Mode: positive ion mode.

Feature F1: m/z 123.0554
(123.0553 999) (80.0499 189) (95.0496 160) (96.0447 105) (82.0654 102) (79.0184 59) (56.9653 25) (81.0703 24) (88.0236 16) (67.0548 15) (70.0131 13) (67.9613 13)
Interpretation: Likely Nicotinamide, NC(=O)c1cccnc1 (C6H6N2O, [M+H]+). tR 8.6 min.
Chance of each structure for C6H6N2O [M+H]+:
76% Nicotinamide, NC(=O)c1cccnc1
5% Isonicotinamide, NC(=O)c1ccncc1
4% N-(azepin-2-ylidene)hydroxylamine, ON=c1cccccn1
15% not listed
Fragment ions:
67.0548 C5H7+
79.0184 C5H3O+
80.0499 C5H6N+
96.0447 C5H6NO+
123.0553 C6H7N2O+ precursor

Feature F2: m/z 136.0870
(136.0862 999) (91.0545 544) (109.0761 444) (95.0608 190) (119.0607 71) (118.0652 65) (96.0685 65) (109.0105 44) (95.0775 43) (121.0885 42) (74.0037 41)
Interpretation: Composition C7H10N3+; not identified further. tR 8.7 min.
Fragment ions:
95.0608 C5H7N2+
109.0761 C6H9N2+
119.0607 C7H7N2+
136.0862 C7H10N3+ precursor

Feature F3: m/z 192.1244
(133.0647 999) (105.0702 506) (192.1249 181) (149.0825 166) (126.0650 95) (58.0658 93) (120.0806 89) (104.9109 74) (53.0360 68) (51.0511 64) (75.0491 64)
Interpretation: Ion formula probably C8H18NO4+. The call may need more than this one scan. tR 8.7 min.

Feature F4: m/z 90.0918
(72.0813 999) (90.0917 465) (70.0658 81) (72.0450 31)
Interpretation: Tentatively Dimethylethanolamine, CN(C)CCO or a related isomer (C4H11NO, [M+H]+). tR 8.8 min.
Chance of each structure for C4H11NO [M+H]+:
47% Dimethylethanolamine, CN(C)CCO
53% not listed
Fragment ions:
72.0813 C4H10N+
90.0917 C4H12NO+ precursor

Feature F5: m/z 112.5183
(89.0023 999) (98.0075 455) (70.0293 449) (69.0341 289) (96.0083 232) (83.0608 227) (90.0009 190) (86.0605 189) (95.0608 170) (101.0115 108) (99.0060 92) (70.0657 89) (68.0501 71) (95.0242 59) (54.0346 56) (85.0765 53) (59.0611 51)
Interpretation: Formula: undetermined. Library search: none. tR 8.8 min.

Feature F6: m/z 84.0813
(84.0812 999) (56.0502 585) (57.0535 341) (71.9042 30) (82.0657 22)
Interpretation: C5H10N+; most likely C5H9N as [M+H]+. No structure assigned. tR 9.0 min.
Chance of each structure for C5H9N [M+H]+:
22% Pentanenitrile, CCCCC#N
5% 2-Methylbutyronitrile, CCC(C)C#N
73% not listed
Fragment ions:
56.0502 C3H6N+
84.0812 C5H10N+ precursor

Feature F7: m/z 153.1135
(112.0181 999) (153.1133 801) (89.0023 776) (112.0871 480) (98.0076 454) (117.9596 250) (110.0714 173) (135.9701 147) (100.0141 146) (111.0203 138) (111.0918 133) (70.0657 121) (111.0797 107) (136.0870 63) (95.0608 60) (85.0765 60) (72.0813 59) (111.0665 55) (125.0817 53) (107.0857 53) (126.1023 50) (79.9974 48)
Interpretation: Ion formula probably C7H13N4+. tR 9.0 min.

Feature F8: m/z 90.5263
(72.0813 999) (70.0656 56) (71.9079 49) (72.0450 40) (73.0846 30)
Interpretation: Formula: undetermined. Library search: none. tR 9.2 min.

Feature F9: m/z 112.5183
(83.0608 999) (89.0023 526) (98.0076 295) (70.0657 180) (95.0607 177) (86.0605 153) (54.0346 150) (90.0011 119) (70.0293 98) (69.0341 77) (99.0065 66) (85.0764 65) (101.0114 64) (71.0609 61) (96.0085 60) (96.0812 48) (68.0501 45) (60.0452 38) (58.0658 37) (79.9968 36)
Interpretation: Formula: undetermined. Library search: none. tR 9.2 min.

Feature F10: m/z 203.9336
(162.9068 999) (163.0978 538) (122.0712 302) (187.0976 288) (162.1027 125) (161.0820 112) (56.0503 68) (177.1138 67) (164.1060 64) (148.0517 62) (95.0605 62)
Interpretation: Formula: undetermined. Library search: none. tR 9.3 min.

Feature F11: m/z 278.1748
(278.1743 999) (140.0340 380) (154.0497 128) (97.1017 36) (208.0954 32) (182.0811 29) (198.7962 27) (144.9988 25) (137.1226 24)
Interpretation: Tentatively CC1CC(C)C2c3c(ccn(O)c3=O)OC(C)C2(C)C1 (C16H23NO3, [M+H]+). tR 9.3 min.
Chance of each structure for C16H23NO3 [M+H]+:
53% CC1CC(C)C2c3c(ccn(O)c3=O)OC(C)C2(C)C1
10% C=CCC1CC(C)CC(C)C1c1c(O)ccn(O)c1=O
9% Cordypyridone B, C=CC1(C)CC(C)CC(C)C1c1c(O)ccn(O)c1=O
9% Hypocrellutin A, CC1CC(C)C2c3c(ccn(O)c3=O)OC(C)(C1)C2C
4% Methyl pyridoxatin, C=CC1CC(C)CC(C)C1c1c(O)ccn(OC)c1=O
15% not listed
Fragment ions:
97.1017 C7H13+
140.0340 C6H6NO3+
154.0497 C7H8NO3+
182.0811 C9H12NO3+
278.1743 C16H24NO3+ precursor

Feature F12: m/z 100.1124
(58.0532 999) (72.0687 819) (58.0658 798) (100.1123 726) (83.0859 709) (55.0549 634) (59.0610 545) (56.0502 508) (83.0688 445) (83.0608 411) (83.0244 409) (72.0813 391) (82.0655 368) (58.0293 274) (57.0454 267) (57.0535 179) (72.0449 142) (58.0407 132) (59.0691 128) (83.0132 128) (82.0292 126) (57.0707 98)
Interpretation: C6H14N+; most likely C6H13N as [M+H]+. No structure assigned. tR 9.7 min.

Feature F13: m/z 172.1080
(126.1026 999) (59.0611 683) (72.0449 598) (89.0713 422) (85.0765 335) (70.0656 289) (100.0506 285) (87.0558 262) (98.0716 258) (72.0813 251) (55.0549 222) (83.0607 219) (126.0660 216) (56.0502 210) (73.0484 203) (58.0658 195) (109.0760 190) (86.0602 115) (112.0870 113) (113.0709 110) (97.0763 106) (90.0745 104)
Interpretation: C7H14N3O2+; most likely C7H13N3O2 as [M+H]+. No structure assigned. tR 10.0 min.
Fragment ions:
55.0549 C4H7+
56.0502 C3H6N+
58.0658 C3H8N+
59.0611 C2H7N2+
70.0656 C4H8N+
72.0449 C3H6NO+
72.0813 C4H10N+
83.0607 C4H7N2+
85.0765 C4H9N2+
86.0602 C4H8NO+
87.0558 C3H7N2O+
89.0713 C3H9N2O+
97.0763 C5H9N2+
98.0716 C4H8N3+
100.0506 C3H6N3O+
109.0760 C6H9N2+
112.0870 C5H10N3+
113.0709 C5H9N2O+
126.0660 C5H8N3O+
126.1026 C6H12N3+

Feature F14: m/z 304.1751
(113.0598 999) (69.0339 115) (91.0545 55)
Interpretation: Likely C=C(C)C(=O)OCCOCCOCCOC(=O)C(=C)C (C14H22O6, [M+NH4]+). tR 10.0 min.
Chance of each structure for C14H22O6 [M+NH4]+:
75% C=C(C)C(=O)OCCOCCOCCOC(=O)C(=C)C
25% not listed
Fragment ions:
69.0339 C4H5O+ from *C(=O)C(=C)C
91.0545 C7H7+
113.0598 C6H9O2+ from *CCOC(=O)C(=C)C

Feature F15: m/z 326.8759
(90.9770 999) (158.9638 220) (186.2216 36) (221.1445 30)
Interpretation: Reads as salt cluster ion (C2H6O6Cl2Na4K+). tR 10.1 min.

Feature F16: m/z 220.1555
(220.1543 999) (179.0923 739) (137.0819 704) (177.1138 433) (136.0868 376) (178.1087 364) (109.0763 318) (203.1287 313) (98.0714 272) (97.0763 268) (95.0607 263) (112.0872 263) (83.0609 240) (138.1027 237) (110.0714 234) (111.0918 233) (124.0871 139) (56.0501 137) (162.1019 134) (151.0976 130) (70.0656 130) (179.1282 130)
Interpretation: Precursor loses NH3 to 203.1287, C3H6 to 178.1087. Small ions: 136.0868 C7H10N3+, 111.0918 C6H11N2+, 109.0763 C6H9N2+, 97.0763 C5H9N2+, 95.0607 C5H7N2+, 83.0609 C4H7N2+, 70.0656 C4H8N+, 56.0501 C3H6N+. Formula: undetermined. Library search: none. tR 10.2 min.

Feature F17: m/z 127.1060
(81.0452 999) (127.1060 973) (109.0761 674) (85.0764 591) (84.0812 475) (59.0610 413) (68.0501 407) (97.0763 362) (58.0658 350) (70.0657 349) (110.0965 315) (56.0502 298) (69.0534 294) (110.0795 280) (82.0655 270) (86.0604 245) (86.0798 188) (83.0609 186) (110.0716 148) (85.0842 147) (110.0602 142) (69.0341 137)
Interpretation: Formula: undetermined. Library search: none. tR 10.5 min.

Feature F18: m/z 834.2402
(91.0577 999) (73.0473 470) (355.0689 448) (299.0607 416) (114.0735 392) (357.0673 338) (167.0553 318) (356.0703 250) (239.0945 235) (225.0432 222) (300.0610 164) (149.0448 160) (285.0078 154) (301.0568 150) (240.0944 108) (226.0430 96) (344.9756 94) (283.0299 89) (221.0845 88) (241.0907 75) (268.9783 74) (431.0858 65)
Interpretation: Likely siloxane background ion. tR 10.6 min.

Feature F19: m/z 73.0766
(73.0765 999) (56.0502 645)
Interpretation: Ion formula probably C3H9N2+. This scan alone may not settle the call. tR 10.6 min.
Chance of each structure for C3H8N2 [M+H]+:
10% 3-methylaziridin-2-amine, CC1NC1N
5% 1-iminopropan-2-amine, CC(N)C=N
4% imidazolidine, C1CNCN1
81% not listed
Fragment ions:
56.0502 C3H6N+
73.0765 C3H9N2+ precursor

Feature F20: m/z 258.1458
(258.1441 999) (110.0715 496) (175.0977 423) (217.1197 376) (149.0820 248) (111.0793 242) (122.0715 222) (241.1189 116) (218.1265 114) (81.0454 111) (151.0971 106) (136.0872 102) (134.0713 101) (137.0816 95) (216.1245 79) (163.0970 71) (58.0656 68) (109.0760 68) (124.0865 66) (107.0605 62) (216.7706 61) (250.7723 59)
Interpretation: Precursor loses NH3 to 241.1189. Ranked ion formulas (unconfirmed): C11H20N3O4+ (97% of fragment height). The first would be C11H19N3O4 as [M+H]+. Assuming C11H20N3O4+: main product ions: 241.1189 C11H17N2O4+, 217.1197 C9H17N2O4+, 216.1245 C10H18NO4+, 175.0977 C8H15O4+, 163.0970 C7H15O4+, 151.0971 C6H15O4+, 149.0820 C6H13O4+, 137.0816 C5H13O4+, 136.0872 C7H10N3+, 134.0713 C7H8N3+, 124.0865 C6H10N3+, 122.0715 C6H8N3+, 110.0715 C5H8N3+, 109.0760 C6H9N2+, 107.0605 C6H7N2+, 81.0454 C4H5N2+, 58.0656 C3H8N+. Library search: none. tR 10.7 min.

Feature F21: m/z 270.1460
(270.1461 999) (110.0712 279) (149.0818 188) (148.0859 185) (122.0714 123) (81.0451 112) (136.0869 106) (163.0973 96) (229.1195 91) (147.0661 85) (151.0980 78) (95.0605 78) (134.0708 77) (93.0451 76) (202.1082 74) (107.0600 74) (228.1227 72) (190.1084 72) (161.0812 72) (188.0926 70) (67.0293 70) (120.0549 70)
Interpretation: Small ions: 107.0600 C6H7N2+, 95.0605 C5H7N2+, 81.0451 C4H5N2+, 67.0293 C3H3N2+. Formula: undetermined. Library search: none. tR 10.7 min.

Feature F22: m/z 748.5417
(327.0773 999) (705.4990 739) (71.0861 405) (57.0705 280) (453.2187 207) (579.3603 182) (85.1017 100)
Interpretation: Small ions: 85.1017 C6H13+, 71.0861 C5H11+, 57.0705 C4H9+. Formula: undetermined. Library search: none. tR 10.7 min.

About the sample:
Acquired on: Q Exactive Plus
Run details: method: C18 reverse phase, positive mode, Q Exactive Plus; setting: city: Blue Springs; extract: methanol/dichloromethane/ethyl acetate/acetonitrile 1:1:1:1; material: backyard soil; state: MO
Data set: Universtiy of Oklahoma USA soils 2019
